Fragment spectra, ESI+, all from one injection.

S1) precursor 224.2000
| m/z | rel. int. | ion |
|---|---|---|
| 95.087 | 45 | C7H11+ |
| 109.102 | 66 | C8H13+ |
| 114.093 | 31 | C6H12NO+ |
| 123.118 | 46 | C9H15+ |
| 128.108 | 41 | C7H14NO+ |
| 142.124 | 28 | C8H16NO+ |
| 165.166 | 33 | C12H21+ |
| 189.166 | 260 | C14H21+ |
| 207.177 | 304 | C14H23O+ |
| 224.203 | 999 | precursor |
Result: Tentatively the lipid FA 14:2 amide (C14H25NO, [M+H]+). tR 25.8 min.

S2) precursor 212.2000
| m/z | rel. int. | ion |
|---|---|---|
| 95.087 | 50 | C7H11+ |
| 97.102 | 86 | C7H13+ |
| 100.077 | 47 | C5H10NO+ |
| 114.092 | 78 | C6H12NO+ |
| 121.102 | 46 |  |
| 128.108 | 60 | C7H14NO+ |
| 142.124 | 42 | C8H16NO+ |
| 177.166 | 276 | C13H21+ |
| 195.176 | 254 | C13H23O+ |
| 212.203 | 999 | precursor |
Result: Likely formula C13H25NO ([M+H]+, ion C13H26NO+). tR 25.9 min.

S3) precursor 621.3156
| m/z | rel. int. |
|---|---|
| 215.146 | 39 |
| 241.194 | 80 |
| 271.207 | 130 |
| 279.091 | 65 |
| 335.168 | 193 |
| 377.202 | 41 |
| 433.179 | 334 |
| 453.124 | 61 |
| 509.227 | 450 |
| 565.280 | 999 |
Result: Ion formula C33H51O7P2+; adduct and structure open. A better scan would help confirm this. tR 26.4 min.

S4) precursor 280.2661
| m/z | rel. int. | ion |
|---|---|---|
| 95.087 | 141 | C7H11+ |
| 109.102 | 117 | C8H13+ |
| 114.093 | 79 | C6H12NO+ |
| 123.118 | 100 | C9H15+ |
| 128.108 | 75 | C7H14NO+ |
| 149.134 | 81 | C11H17+ |
| 165.166 | 91 | C12H21+ |
| 245.229 | 532 | C18H29+ |
| 263.240 | 769 | C18H31O+ |
| 280.267 | 999 | precursor |
Result: Tentatively the lipid FA 18:2 amide (C18H33NO, [M+H]+). tR 26.4 min.

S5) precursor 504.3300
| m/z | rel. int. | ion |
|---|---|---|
| 108.047 | 36 |  |
| 239.048 | 32 |  |
| 275.026 | 267 |  |
| 319.110 | 31 |  |
| 331.090 | 177 |  |
| 375.176 | 748 | C21H28O4P+ |
| 431.238 | 999 | C25H36O4P+ |
| 449.038 | 129 |  |
| 487.302 | 541 | C29H44O4P+ |
| 504.327 | 110 | precursor |
Result: Ion formula probably C29H47NO4P+. tR 26.7 min.
Candidates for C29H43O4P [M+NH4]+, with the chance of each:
0.47 CC(C)(C)c1cc2c(c(C(C)(C)C)c1)OP(=O)(O)Oc1c(cc(C(C)(C)C)cc1C(C)(C)C)C2
0.53 other

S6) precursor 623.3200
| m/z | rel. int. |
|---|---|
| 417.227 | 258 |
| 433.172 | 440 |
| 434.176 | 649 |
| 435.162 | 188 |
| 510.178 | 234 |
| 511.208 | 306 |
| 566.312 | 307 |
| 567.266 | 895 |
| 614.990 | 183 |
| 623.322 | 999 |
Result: Ion formula probably C33H51O7P2+. What was isolated is the M+2 isotope of that ion. tR 26.7 min.

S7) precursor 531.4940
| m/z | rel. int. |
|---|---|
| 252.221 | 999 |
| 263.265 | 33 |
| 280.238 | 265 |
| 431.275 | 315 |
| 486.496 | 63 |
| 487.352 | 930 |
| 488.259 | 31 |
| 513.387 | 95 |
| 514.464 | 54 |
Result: Ion formula probably C34H63N2O2+. A better scan would help confirm this. tR 26.8 min.

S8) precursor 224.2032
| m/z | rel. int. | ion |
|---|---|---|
| 95.087 | 258 | C7H11+ |
| 109.102 | 331 | C8H13+ |
| 114.093 | 125 | C6H12NO+ |
| 123.118 | 195 | C9H15+ |
| 128.108 | 152 | C7H14NO+ |
| 133.103 | 139 |  |
| 165.166 | 147 | C12H21+ |
| 189.166 | 812 | C14H21+ |
| 207.177 | 616 | C14H23O+ |
| 224.203 | 999 | precursor |
Result: Tentatively the lipid FA 14:2 amide (C14H25NO, [M+H]+). tR 27.0 min.

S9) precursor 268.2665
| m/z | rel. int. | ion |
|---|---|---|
| 95.087 | 66 | C7H11+ |
| 97.102 | 130 | C7H13+ |
| 111.118 | 81 | C8H15+ |
| 114.093 | 100 | C6H12NO+ |
| 128.108 | 83 | C7H14NO+ |
| 135.118 | 95 | C10H15+ |
| 149.134 | 79 |  |
| 233.229 | 301 | C17H29+ |
| 251.240 | 272 | C17H31O+ |
| 268.266 | 999 | precursor |
Result: Tentatively the lipid FA 17:1 amide (C17H33NO, [M+H]+). A better scan would help confirm this. tR 27.2 min.

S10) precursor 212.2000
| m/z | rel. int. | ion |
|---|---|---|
| 95.087 | 32 | C7H11+ |
| 97.102 | 52 | C7H13+ |
| 111.118 | 32 | C8H15+ |
| 114.093 | 53 | C6H12NO+ |
| 121.102 | 37 |  |
| 128.108 | 45 | C7H14NO+ |
| 142.124 | 34 | C8H16NO+ |
| 177.166 | 235 | C13H21+ |
| 195.176 | 227 | C13H23O+ |
| 212.203 | 999 | precursor |
Result: Likely formula C13H25NO ([M+H]+, ion C13H26NO+). tR 27.3 min.

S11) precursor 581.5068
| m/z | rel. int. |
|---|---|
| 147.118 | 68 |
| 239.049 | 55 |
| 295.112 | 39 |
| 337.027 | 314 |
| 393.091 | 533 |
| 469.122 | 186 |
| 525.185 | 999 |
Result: Ion formula probably C36H66N2NaO2+. This ion alone may not settle the call. Much of the strong signal is not assigned to this ion. tR 27.5 min.

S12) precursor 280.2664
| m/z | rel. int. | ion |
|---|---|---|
| 95.087 | 152 | C7H11+ |
| 109.102 | 150 | C8H13+ |
| 114.093 | 82 | C6H12NO+ |
| 123.118 | 106 | C9H15+ |
| 128.108 | 78 | C7H14NO+ |
| 149.134 | 83 | C11H17+ |
| 165.165 | 82 | C12H21+ |
| 245.229 | 508 | C18H29+ |
| 263.240 | 796 | C18H31O+ |
| 280.267 | 999 | precursor |
Result: Tentatively the lipid FA 18:2 amide (C18H33NO, [M+H]+). tR 27.5 min.

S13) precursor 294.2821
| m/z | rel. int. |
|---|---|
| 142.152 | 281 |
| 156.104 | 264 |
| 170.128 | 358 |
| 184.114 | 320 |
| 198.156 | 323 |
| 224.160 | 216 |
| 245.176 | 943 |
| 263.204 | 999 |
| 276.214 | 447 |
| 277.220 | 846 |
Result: Ion formula probably C19H36NO+. A better scan would help confirm this. Much of the strong signal is not assigned to this ion. tR 27.5 min.

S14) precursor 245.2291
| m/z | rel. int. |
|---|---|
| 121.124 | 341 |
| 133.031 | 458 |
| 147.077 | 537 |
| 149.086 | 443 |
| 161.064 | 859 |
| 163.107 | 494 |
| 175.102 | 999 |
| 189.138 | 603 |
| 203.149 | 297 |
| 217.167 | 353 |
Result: Ion formula C18H29+; adduct and structure open. A better scan would help confirm this. Much of the strong signal is not assigned to this ion. tR 27.8 min.

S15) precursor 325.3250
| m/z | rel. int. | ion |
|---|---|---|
| 95.086 | 738 | C7H11+ |
| 97.102 | 443 | C7H13+ |
| 107.087 | 179 | C8H11+ |
| 109.102 | 999 | C8H13+ |
| 111.118 | 260 | C8H15+ |
| 121.102 | 277 | C9H13+ |
| 123.118 | 588 | C9H15+ |
| 135.118 | 219 | C10H15+ |
| 137.134 | 309 | C10H17+ |
| 163.149 | 167 | C12H19+ |
Result: Ion formula probably C20H41N2O+. tR 27.8 min.

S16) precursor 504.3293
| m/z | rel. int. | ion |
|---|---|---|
| 108.045 | 32 |  |
| 183.103 | 33 |  |
| 259.244 | 53 | C19H31+ |
| 266.188 | 33 |  |
| 319.113 | 49 | C17H20O4P+ |
| 375.176 | 999 | C21H28O4P+ |
| 431.239 | 756 | C25H36O4P+ |
| 441.339 | 85 |  |
| 442.137 | 33 |  |
| 487.301 | 261 | C29H44O4P+ |
Result: Ion formula probably C29H47NO4P+. tR 27.8 min.
Candidates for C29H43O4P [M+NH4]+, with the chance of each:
0.47 CC(C)(C)c1cc2c(c(C(C)(C)C)c1)OP(=O)(O)Oc1c(cc(C(C)(C)C)cc1C(C)(C)C)C2
0.53 other

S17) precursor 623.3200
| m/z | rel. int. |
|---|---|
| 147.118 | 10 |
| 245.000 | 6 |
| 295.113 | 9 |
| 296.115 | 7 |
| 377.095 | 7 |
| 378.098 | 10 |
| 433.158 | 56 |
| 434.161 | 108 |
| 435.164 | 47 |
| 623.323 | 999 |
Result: Ion formula probably C33H51O7P2+. What was isolated is the M+2 isotope of that ion. tR 27.8 min.

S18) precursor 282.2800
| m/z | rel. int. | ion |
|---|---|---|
| 95.087 | 88 | C7H11+ |
| 97.102 | 145 | C7H13+ |
| 111.118 | 103 | C8H15+ |
| 114.093 | 118 | C6H12NO+ |
| 128.108 | 90 | C7H14NO+ |
| 135.118 | 89 | C10H15+ |
| 149.134 | 92 | C11H17+ |
| 247.245 | 279 | C18H31+ |
| 265.256 | 255 | C18H33O+ |
| 282.283 | 999 | precursor |
Result: Tentatively the lipid FA 18:1 amide (C18H35NO, [M+H]+). tR 27.9 min.

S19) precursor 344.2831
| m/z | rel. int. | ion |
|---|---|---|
| 106.088 | 999 | C4H12NO2+ |
| 127.953 | 318 |  |
| 151.154 | 300 |  |
| 203.094 | 334 |  |
| 217.145 | 395 | C11H21O4+ |
| 271.334 | 313 |  |
| 283.266 | 573 | C18H35O2+ |
Result: Ion formula probably C19H38NO4+. A better scan would help confirm this. tR 28.1 min.

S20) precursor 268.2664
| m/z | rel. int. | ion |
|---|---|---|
| 97.102 | 158 | C7H13+ |
| 100.077 | 84 | C5H10NO+ |
| 111.118 | 87 | C8H15+ |
| 114.093 | 139 | C6H12NO+ |
| 128.108 | 126 | C7H14NO+ |
| 135.118 | 91 | C10H15+ |
| 142.124 | 86 | C8H16NO+ |
| 233.229 | 151 | C17H29+ |
| 251.240 | 116 | C17H31O+ |
| 268.266 | 999 | precursor |
Result: Likely the lipid FA 17:1 amide (C17H33NO, [M+H]+). tR 28.4 min.

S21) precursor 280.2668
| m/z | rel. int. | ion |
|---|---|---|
| 95.087 | 108 | C7H11+ |
| 109.102 | 95 | C8H13+ |
| 114.093 | 60 | C6H12NO+ |
| 123.118 | 70 | C9H15+ |
| 128.108 | 55 | C7H14NO+ |
| 149.134 | 62 | C11H17+ |
| 165.165 | 65 | C12H21+ |
| 245.229 | 354 | C18H29+ |
| 263.240 | 504 | C18H31O+ |
| 280.267 | 999 | precursor |
Result: Tentatively the lipid FA 18:2 amide (C18H33NO, [M+H]+). A better scan would help confirm this. tR 28.6 min.

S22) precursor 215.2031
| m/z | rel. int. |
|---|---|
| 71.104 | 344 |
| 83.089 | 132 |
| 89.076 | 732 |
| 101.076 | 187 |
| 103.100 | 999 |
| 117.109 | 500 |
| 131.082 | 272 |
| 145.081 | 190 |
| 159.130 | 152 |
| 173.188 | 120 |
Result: Ion formula C13H27O2+; adduct and structure open. A better scan would help confirm this. Much of the strong signal is not assigned to this ion. tR 28.7 min.

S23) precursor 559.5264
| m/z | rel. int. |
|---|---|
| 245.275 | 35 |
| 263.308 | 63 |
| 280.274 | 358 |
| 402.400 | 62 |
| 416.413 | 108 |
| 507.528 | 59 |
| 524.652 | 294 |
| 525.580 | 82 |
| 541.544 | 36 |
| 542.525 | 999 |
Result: Ion formula probably C36H67N2O2+. A better scan would help confirm this. tR 28.8 min.

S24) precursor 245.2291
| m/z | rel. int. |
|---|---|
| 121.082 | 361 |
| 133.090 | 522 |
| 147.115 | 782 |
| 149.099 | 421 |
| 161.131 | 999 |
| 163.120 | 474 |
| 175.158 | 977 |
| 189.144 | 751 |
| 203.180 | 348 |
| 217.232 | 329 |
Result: Ion formula probably C18H29+. A better scan would help confirm this. Much of the strong signal is not assigned to this ion. tR 28.8 min.

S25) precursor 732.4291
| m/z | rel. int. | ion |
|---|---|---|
| 135.082 | 132 | C9H11O+ |
| 149.098 | 69 | C10H13O+ |
| 163.150 | 48 | C12H19+ |
| 165.093 | 75 | C10H13O2+ |
| 181.124 | 67 | C11H17O2+ |
| 184.075 | 52 |  |
| 191.145 | 999 | C13H19O+ |
| 223.135 | 239 | C13H19O3+ |
| 676.368 | 45 | C38H50N3O8+ |
| 732.430 | 36 | precursor |
Result: Likely formula C42H57N3O8 ([M+H]+, ion C42H58N3O8+). tR 28.9 min.
Candidates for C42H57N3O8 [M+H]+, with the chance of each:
0.16 Cc1cc(C(C)(C)C)c(O)c(C)c1Cn1c(=O)n(Cc2c(C)cc(C(C)(C)C)c(O)c2C)c(=O)n(Cc2c(C)c(O)c(C(C)(C)CO)c(O)c2C)c1=O (in silico)
0.84 other

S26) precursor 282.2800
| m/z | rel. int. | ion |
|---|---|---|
| 95.087 | 183 | C7H11+ |
| 97.102 | 291 | C7H13+ |
| 111.118 | 177 | C8H15+ |
| 114.093 | 205 | C6H12NO+ |
| 128.108 | 148 | C7H14NO+ |
| 135.118 | 180 | C10H15+ |
| 149.134 | 172 | C11H17+ |
| 247.246 | 316 | C18H31+ |
| 265.257 | 252 | C18H33O+ |
| 282.283 | 999 | precursor |
Result: Tentatively the lipid FA 18:1 amide (C18H35NO, [M+H]+). tR 28.9 min.

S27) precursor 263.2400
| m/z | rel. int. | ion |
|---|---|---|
| 95.087 | 182 | C7H11+ |
| 109.102 | 167 | C8H13+ |
| 121.103 | 55 | C9H13+ |
| 123.118 | 105 | C9H15+ |
| 135.118 | 48 | C10H15+ |
| 137.134 | 53 | C10H17+ |
| 147.118 | 47 | C11H15+ |
| 161.134 | 43 | C12H17+ |
| 245.229 | 230 | C18H29+ |
| 263.240 | 999 | precursor |
Result: Likely formula C18H32O2 ([M+H-H2O]+, ion C18H31O+). tR 29.1 min.

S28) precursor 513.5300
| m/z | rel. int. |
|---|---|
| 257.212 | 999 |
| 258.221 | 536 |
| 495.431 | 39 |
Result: Ion formula probably C32H67N2O2+. What was isolated is the M+2 isotope of that ion. tR 29.3 min.

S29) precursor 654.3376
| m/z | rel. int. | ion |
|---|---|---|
| 94.938 | 39 |  |
| 257.273 | 62 |  |
| 284.984 | 45 |  |
| 390.083 | 33 |  |
| 402.103 | 33 |  |
| 504.990 | 36 |  |
| 508.405 | 37 |  |
| 525.186 | 179 | C25H35O8P2+ |
| 581.249 | 999 | C29H43O8P2+ |
| 637.312 | 458 | C33H51O8P2+ |
Result: Ion formula probably C33H54NO8P2+. tR 29.5 min.
Candidates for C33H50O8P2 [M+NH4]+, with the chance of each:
0.43 CC(C)(C)c1ccc(OP2(=O)OCC3(CO2)COP(=O)(Oc2ccc(C(C)(C)C)cc2C(C)(C)C)OC3)c(C(C)(C)C)c1
0.57 other

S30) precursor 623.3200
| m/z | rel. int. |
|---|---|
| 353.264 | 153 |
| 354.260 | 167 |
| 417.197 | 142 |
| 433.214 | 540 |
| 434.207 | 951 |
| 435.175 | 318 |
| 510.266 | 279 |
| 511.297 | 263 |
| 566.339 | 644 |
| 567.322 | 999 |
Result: Likely formula C33H50O7P2 ([M+H]+, ion C33H51O7P2+). What was isolated is the M+2 isotope of that ion. tR 29.5 min.

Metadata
Organism or sample type: Mus musculus
Mass spectrometer: LTQ Orbitrap Velos
Preparation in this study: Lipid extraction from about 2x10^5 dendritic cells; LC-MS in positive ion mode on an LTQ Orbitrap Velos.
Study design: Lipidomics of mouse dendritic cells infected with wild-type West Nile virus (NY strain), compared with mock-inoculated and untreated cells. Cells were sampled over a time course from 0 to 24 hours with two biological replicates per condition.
Treatment: untreated
Material: dendritic cells
Method: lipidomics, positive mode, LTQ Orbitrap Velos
Time: 0 h
Data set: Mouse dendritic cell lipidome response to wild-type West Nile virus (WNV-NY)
